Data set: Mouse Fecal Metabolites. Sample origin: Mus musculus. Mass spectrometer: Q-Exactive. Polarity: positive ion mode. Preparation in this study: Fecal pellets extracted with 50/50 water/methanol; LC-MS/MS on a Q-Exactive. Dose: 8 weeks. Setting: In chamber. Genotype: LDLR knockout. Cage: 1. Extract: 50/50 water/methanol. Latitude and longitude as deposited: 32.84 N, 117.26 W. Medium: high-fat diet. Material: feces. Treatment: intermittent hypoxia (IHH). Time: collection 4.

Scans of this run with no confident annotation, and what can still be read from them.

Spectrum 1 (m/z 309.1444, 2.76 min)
309.144 | 100 [C15H21N2O5+ (precursor)]; 139.051 | 26 [C6H7N2O2+]; 71.086 | 20 [C5H11+]; 99.081 | 14 [C6H11O+]; 86.097 | 11 [C5H12N+]; 126.022 | 10; 291.138 | 9; 126.092 | 7 [C7H12NO+]; 81.070 | 6 [C6H9+]; 120.082 | 5; 166.087 | 5 [C9H12NO2+]; 70.065 | 5 [C4H8N+]; 165.075 | 4 [C6H13O5+]; 107.086 | 4 [C8H11+]; 124.076 | 4 [C7H10NO+]; 72.081 | 4 [C4H10N+]; 291.195 | 4; 164.071 | 3 [C9H10NO2+]
What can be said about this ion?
Ion C15H21N2O5+, likely [M+H]+ of C15H20N2O5; structure open. A better scan would help confirm this. Confidence 0.85.

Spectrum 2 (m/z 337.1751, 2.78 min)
164.071 | 100 [C9H10NO2+]; 182.081 | 93 [C9H12NO3+]; 183.085 | 11; 165.074 | 11; 124.076 | 10 [C7H10NO+]; 136.076 | 8 [C8H10NO+]; 86.097 | 4
What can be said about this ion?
Ion C17H25N2O5+, likely [M+H]+ of C17H24N2O5; structure open. A better scan would help confirm this. Confidence 0.78.

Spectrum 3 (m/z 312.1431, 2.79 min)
124.076 | 100 [C7H10NO+]; 166.086 | 32 [C9H12NO2+]; 294.133 | 22 [C15H20NO5+ (H2O lost)]; 312.143 | 20 [C15H22NO6+ (precursor)]; 138.092 | 20 [C8H12NO+]; 295.205 | 19; 234.112 | 16 [C13H16NO3+ (C2H6O3 lost)]; 267.174 | 15; 276.123 | 11 [C15H18NO4+ (2 H2O lost)]; 125.079 | 9; 86.096 | 7 [C5H12N+]; 248.128 | 7 [C14H18NO3+ (CH2O2 + H2O lost)]; 206.118 | 7 [C12H16NO2+]; 249.163 | 6; 143.085 | 5 [C11H11+]; 295.135 | 5; 145.065 | 5 [C10H9O+]; 120.081 | 4 [C8H10N+]
Best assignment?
Ion formula probably C15H22NO6+. Confidence 0.87.
Candidates for C15H21NO6 [M+H]+, with the chance of each: Domoic acid, CC(=CC=CC(C)C(=O)O)C1CNC(C(=O)O)C1CC(=O)O (22%) | something else (78%)

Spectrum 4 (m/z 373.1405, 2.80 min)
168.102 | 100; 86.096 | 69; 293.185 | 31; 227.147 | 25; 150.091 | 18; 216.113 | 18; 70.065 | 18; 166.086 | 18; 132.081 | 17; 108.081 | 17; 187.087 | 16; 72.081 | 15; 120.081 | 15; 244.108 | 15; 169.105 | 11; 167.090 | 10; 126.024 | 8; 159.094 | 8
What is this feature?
Losses from the precursor: SO3 to 293.185. By mass alone: 132.081 C9H10N+, 120.081 C8H10N+, 108.081 C7H10N+, 86.096 C5H12N+, 72.081 C4H10N+, 70.065 C4H8N+. Commonly read as 86.096 (leucine or isoleucine immonium), 70.065 (proline immonium), though other structures fit. No formula scored well. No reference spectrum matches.

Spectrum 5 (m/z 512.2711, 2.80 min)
86.096 | 100 [C5H12N+]; 70.065 | 68 [C4H8N+]; 120.081 | 53 [C8H10N+]; 126.022 | 52 [C2H8NO3S+]; 215.139 | 36; 72.081 | 34 [C4H10N+]; 353.247 | 26 [C24H33O2+]; 335.237 | 21 [C24H31O+]; 136.076 | 19 [C8H10NO+]; 307.241 | 16 [C23H31+]; 325.253 | 16 [C23H33O+]; 496.272 | 15; 180.102 | 14 [C10H14NO2+]; 213.162 | 14; 333.221 | 14 [C24H29O+]; 185.132 | 14 [C14H17+]; 110.071 | 13; 208.067 | 12
What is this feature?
Ion formula probably C26H42NO7S+. A better scan would help confirm this. Confidence 0.89.

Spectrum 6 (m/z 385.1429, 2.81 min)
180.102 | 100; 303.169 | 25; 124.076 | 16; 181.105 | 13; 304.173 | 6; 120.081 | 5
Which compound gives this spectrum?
By mass alone: 120.081 C8H10N+. Candidate ion formulas, none certain: C17H25N2O6S+ (score 0.21, explains 89%). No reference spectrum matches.

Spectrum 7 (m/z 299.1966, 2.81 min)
201.124 | 100 [C9H17N2O3+ (C6H10O lost)]; 138.092 | 55 [C8H12NO+]; 180.102 | 34 [C10H14NO2+]; 84.081 | 27 [C5H10N+]; 130.088 | 15; 86.097 | 14 [C5H12N+]; 202.130 | 12; 235.149 | 11; 122.060 | 9 [C7H8NO+]; 145.101 | 9 [C11H13+]; 183.117 | 8 [C14H15+]; 72.081 | 8 [C4H10N+]; 119.086 | 8 [C9H11+]; 81.070 | 7 [C6H9+]; 70.066 | 7 [C4H8N+]; 255.174 | 6; 107.050 | 6; 131.087 | 6
Which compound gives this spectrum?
Ion formula probably C15H27N2O4+. Confidence 0.50.

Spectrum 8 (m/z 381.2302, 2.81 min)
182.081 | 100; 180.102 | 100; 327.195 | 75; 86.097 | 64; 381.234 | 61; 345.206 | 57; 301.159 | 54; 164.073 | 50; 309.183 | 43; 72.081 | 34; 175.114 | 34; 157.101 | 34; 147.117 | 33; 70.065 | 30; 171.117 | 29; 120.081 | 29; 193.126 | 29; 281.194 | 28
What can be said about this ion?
By mass alone: 171.117 C13H15+, 157.101 C12H13+, 147.117 C11H15+, 120.081 C8H10N+, 86.097 C5H12N+, 72.081 C4H10N+, 70.065 C4H8N+. Commonly read as 120.081 (phenylalanine immonium), 86.097 (leucine or isoleucine immonium), 70.065 (proline immonium), though other structures fit. No formula scored well. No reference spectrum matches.

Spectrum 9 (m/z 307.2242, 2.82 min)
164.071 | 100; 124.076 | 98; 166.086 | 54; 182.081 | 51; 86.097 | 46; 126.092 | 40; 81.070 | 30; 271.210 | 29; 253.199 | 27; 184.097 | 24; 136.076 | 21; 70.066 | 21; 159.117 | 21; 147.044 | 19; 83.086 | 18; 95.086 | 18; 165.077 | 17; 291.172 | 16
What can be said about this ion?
By mass alone: 95.086 C7H11+, 86.097 C5H12N+, 83.086 C6H11+, 81.070 C6H9+, 70.066 C4H8N+. Commonly read as 86.097 (leucine or isoleucine immonium), 70.066 (proline immonium), though other structures fit. No formula scored well. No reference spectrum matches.

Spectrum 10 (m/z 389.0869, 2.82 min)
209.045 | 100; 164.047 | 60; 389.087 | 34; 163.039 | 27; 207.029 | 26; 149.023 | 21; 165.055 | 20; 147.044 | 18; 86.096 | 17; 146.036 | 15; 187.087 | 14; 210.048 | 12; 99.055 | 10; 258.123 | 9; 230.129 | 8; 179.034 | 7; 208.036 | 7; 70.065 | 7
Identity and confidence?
By mass alone: 99.055 C4H7N2O+, 86.096 C5H12N+, 70.065 C4H8N+. Commonly read as 86.096 (leucine or isoleucine immonium), though other structures fit. No formula scored well. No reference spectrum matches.

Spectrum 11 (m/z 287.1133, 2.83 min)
175.087 | 100 [C10H11N2O+]; 230.092 | 71 [C12H12N3O2+ (C2H3NO lost)]; 273.098 | 25 [C13H13N4O3+ (CH2 lost)]; 186.103 | 14 [C11H12N3+]; 176.090 | 13; 130.065 | 11 [C9H8N+]; 231.096 | 11; 257.103 | 9 [C13H13N4O2+ (CH2O lost)]; 157.076 | 8 [C10H9N2+]; 162.091 | 7 [C10H12NO+]; 217.122 | 7; 121.065 | 6 [C8H9O+]; 184.087 | 6 [C11H10N3+]; 235.132 | 5; 120.081 | 5 [C8H10N+]; 243.087 | 5 [C12H11N4O2+ (C2H4O lost)]; 86.096 | 5; 274.102 | 5
What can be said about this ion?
Ion formula probably C14H15N4O3+. Confidence 0.88.

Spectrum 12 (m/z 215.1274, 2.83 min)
133.101 | 100 [C10H13+ (CH6O4 lost)]; 151.112 | 62 [C10H15O+ (CH2O2 + H2O lost)]; 109.101 | 35 [C8H13+]; 215.131 | 27; 91.054 | 23 [C7H7+]; 179.107 | 19 [C11H15O2+ (2 H2O lost)]; 107.086 | 18 [C8H11+]; 161.096 | 15 [C11H13O+ (3 H2O lost)]; 56.965 | 13; 105.070 | 12 [C8H9+]; 180.083 | 11; 93.071 | 11 [C7H9+]; 171.077 | 11; 134.106 | 11; 123.046 | 11; 81.071 | 11 [C6H9+]; 67.055 | 10 [C5H7+]; 143.087 | 10
What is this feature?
A weak lead: FA 11:2;O2, C11H18O4, [M+H]+. Confidence 0.64.

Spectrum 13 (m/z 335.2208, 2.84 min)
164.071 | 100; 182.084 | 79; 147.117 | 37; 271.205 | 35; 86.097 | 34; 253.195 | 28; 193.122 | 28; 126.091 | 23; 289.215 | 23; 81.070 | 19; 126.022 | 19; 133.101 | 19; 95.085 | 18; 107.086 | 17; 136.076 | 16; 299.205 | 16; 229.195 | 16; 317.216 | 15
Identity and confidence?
Losses from the precursor: CH2O2 to 289.215, CH2O2 + H2O to 271.205. By mass alone: 147.117 C11H15+, 133.101 C10H13+, 107.086 C8H11+, 95.085 C7H11+, 86.097 C5H12N+, 81.070 C6H9+. Commonly read as 86.097 (leucine or isoleucine immonium), though other structures fit. No formula scored well. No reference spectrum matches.

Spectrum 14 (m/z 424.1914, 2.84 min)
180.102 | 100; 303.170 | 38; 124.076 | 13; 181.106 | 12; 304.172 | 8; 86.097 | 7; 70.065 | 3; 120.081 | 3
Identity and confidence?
By mass alone: 86.097 C5H12N+. Candidate ion formulas, none certain: C16H30N3O10+ (score 0.21, explains 90%). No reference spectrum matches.

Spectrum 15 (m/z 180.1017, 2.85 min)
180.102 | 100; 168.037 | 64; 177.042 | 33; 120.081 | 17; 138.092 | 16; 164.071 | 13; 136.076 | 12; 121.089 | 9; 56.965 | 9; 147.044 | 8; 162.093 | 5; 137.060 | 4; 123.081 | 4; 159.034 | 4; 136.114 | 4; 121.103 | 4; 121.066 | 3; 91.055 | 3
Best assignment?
Ion formula C10H14NO2+; adduct and structure open. A better scan would help confirm this.

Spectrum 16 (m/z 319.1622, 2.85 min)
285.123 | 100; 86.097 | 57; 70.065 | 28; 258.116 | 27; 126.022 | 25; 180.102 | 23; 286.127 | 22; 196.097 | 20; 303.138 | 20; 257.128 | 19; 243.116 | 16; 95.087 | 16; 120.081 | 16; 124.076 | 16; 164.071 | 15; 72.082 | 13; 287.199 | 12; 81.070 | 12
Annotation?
By mass alone: 120.081 C8H10N+, 95.087 C7H11+, 86.097 C5H12N+, 81.070 C6H9+, 72.082 C4H10N+, 70.065 C4H8N+. Commonly read as 120.081 (phenylalanine immonium), 86.097 (leucine or isoleucine immonium), 70.065 (proline immonium), though other structures fit. No formula scored well. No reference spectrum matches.

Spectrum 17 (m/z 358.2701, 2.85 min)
86.097 | 100 [C5H12N+]; 199.181 | 41 [C11H23N2O+]; 126.022 | 32; 137.060 | 28 [C8H9O2+]; 227.175 | 16 [C12H23N2O2+]; 200.184 | 6; 245.186 | 6 [C12H25N2O3+]; 70.065 | 6 [C4H8N+]; 87.100 | 5; 187.146 | 5 [C9H19N2O2+]; 72.081 | 4 [C4H10N+]; 132.102 | 3; 120.081 | 3
Identity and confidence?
Ion C18H36N3O4+, likely [M+H]+ of C18H35N3O4; structure open. Confidence 0.94.
Candidates for C18H35N3O4 [M+H]+, with the chance of each: Leu-leu-leu, CC(C)CC(N)C(=O)NC(CC(C)C)C(=O)NC(CC(C)C)C(=O)O (15%) | Ile-Ile-Ile, CCC(C)C(N)C(=O)NC(C(=O)NC(C(=O)O)C(C)CC)C(C)CC (4%) | something else (81%)

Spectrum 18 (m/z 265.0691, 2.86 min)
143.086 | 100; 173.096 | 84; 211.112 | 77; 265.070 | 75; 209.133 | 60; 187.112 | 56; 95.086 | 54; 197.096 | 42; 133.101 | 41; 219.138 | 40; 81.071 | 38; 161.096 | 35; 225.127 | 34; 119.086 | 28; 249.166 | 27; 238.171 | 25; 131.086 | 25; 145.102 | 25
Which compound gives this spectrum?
Ion formula C12H10N4NaO2+; adduct and structure open. Another ion of the same compound would help confirm this. Some main peaks are unassigned, so the spectrum may be mixed.

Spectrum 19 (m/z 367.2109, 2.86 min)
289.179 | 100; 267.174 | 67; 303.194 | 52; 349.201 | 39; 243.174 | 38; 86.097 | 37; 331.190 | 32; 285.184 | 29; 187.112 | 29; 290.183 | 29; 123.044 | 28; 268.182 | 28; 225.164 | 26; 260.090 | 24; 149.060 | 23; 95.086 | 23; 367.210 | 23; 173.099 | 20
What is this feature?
Losses from the precursor: H2O to 349.201, 2 H2O to 331.190, CH2O2 + H2O to 303.194. By mass alone: 95.086 C7H11+, 86.097 C5H12N+. Commonly read as 86.097 (leucine or isoleucine immonium), though other structures fit. No formula scored well. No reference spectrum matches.

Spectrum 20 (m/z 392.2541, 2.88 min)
86.097 | 100 [C5H12N+]; 149.024 | 30 [C8H5O3+]; 199.181 | 29 [C11H23N2O+]; 120.081 | 27 [C8H10N+]; 227.175 | 11 [C12H23N2O2+]; 233.165 | 11 [C14H21N2O+]; 279.169 | 6 [C15H23N2O3+]; 87.101 | 6; 150.027 | 6; 70.065 | 5 [C4H8N+]; 71.086 | 5 [C5H11+]; 200.184 | 5; 72.081 | 5 [C4H10N+]; 261.160 | 4 [C15H21N2O2+]; 69.070 | 4; 167.036 | 4; 110.072 | 3; 57.070 | 3
Annotation?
[M+H]+ of C21H33N3O4; a weak lead is Leu-Leu-Phe, CC(C)CC(N)C(=O)NC(CC(C)C)C(=O)NC(Cc1ccccc1)C(=O)O or something close to it. Confidence 0.52.
Candidates for C21H33N3O4 [M+H]+, with the chance of each: Leu-Leu-Phe, CC(C)CC(N)C(=O)NC(CC(C)C)C(=O)NC(Cc1ccccc1)C(=O)O (23%) | Leu-Ile-Phe, CCC(C)C(NC(=O)C(N)CC(C)C)C(=O)NC(Cc1ccccc1)C(=O)O (10%) | Ile-Leu-Phe, CCC(C)C(N)C(=O)NC(CC(C)C)C(=O)NC(Cc1ccccc1)C(=O)O (6%) | Ile-Ile-Phe, CCC(C)C(N)C(=O)NC(C(=O)NC(Cc1ccccc1)C(=O)O)C(C)CC (6%) | something else (55%)

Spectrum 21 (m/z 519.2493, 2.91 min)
272.128 | 100 [C16H18NO3+]; 288.122 | 60 [C16H18NO4+]; 86.097 | 51 [C5H12N+]; 138.092 | 40 [C8H12NO+]; 382.165 | 32 [C22H24NO5+]; 273.131 | 19; 395.127 | 19; 70.065 | 16 [C4H8N+]; 107.049 | 15 [C7H7O+]; 72.081 | 13 [C4H10N+]; 154.086 | 13 [C8H12NO2+]; 289.126 | 13; 123.044 | 12 [C7H7O2+]; 168.102 | 11 [C9H14NO2+]; 260.128 | 11 [C15H18NO3+]; 120.081 | 10 [C8H10N+]; 383.170 | 10; 136.076 | 7 [C8H10NO+]
Identity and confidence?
Ion formula probably C30H35N2O6+. Confidence 0.54.

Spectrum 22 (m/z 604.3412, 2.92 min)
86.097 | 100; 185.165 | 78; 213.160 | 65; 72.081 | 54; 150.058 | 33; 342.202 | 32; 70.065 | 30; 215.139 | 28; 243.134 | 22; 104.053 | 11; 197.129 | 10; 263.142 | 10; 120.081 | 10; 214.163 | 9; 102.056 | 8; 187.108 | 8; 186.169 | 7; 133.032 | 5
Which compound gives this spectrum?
By mass alone: 120.081 C8H10N+, 102.056 C4H8NO2+, 86.097 C5H12N+, 72.081 C4H10N+, 70.065 C4H8N+. Commonly read as 86.097 (leucine or isoleucine immonium), 70.065 (proline immonium), though other structures fit. No formula scored well. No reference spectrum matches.

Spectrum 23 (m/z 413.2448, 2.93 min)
182.118 | 100 [C10H16NO2+]; 307.201 | 50 [C17H27N2O3+]; 120.081 | 42 [C8H10N+]; 86.097 | 39 [C5H12N+]; 72.081 | 29 [C4H10N+]; 247.180 | 25 [C15H23N2O+]; 122.097 | 25 [C8H12N+]; 219.149 | 17 [C13H19N2O+]; 164.107 | 13 [C10H14NO+]; 183.121 | 13; 107.049 | 12 [C7H7O+]; 308.204 | 11; 70.065 | 11 [C4H8N+]; 289.191 | 8 [C17H25N2O2+]; 413.245 | 7 [C24H33N2O4+ (precursor)]; 275.165 | 6 [C17H23O3+]; 121.084 | 5; 126.092 | 5 [C7H12NO+]
Best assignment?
Ion formula probably C24H33N2O4+. A better scan would help confirm this. Confidence 0.58.

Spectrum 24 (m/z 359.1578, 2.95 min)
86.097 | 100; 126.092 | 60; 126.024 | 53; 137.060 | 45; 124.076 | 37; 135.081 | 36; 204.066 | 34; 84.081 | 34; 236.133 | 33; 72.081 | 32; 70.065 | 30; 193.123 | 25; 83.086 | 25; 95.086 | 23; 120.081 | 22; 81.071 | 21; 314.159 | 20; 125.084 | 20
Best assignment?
By mass alone: 120.081 C8H10N+, 95.086 C7H11+, 86.097 C5H12N+, 84.081 C5H10N+, 83.086 C6H11+, 81.071 C6H9+, 72.081 C4H10N+, 70.065 C4H8N+. Commonly read as 120.081 (phenylalanine immonium), 86.097 (leucine or isoleucine immonium), 84.081 (lysine or pipecolate immonium), though other structures fit. No formula scored well. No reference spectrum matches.

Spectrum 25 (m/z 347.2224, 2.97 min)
329.217 | 100; 311.199 | 79 [C21H27O2+ (2 H2O lost)]; 159.117 | 54 [C12H15+]; 283.174 | 51; 145.101 | 36 [C11H13+]; 147.117 | 30 [C11H15+]; 329.178 | 29; 107.086 | 29 [C8H11+]; 313.179 | 29 [C20H25O3+ (CH6O lost)]; 265.199 | 28; 81.070 | 28 [C6H9+]; 330.220 | 28; 161.133 | 26 [C12H17+]; 203.107 | 24 [C13H15O2+]; 157.101 | 23 [C12H13+]; 131.086 | 22 [C10H11+]; 173.133 | 22 [C13H17+]; 312.203 | 21
Identity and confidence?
Ion C21H31O4+, likely [M+H]+ of C21H30O4; structure open. Confidence 0.82.
